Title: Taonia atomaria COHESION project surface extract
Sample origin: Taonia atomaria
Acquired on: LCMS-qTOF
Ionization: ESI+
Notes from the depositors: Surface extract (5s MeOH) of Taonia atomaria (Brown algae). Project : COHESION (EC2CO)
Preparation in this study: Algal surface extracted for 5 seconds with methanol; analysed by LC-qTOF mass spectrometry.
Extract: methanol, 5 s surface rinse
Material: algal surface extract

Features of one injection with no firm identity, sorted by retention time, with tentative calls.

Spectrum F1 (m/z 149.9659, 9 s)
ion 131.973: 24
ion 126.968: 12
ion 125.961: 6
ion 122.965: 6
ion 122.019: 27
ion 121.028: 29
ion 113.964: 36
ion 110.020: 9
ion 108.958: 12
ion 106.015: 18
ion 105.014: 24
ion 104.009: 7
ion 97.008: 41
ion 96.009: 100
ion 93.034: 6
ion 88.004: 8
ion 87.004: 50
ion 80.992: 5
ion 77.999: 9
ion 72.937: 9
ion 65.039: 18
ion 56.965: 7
Not annotated.

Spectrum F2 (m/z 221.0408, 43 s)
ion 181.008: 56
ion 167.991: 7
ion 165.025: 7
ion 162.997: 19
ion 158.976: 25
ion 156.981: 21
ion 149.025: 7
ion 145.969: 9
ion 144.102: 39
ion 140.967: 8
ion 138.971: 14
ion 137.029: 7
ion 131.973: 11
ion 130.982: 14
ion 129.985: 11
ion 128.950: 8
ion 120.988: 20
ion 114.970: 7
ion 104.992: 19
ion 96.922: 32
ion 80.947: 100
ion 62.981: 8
Likely inorganic or metal-containing ion.

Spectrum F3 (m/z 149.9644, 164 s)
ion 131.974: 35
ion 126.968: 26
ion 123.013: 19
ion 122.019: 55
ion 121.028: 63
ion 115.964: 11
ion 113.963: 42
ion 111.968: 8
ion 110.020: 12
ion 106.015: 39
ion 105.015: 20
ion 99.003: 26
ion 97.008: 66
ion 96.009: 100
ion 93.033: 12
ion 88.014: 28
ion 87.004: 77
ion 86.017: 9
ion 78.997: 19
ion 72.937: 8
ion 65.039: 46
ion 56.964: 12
Unassigned.
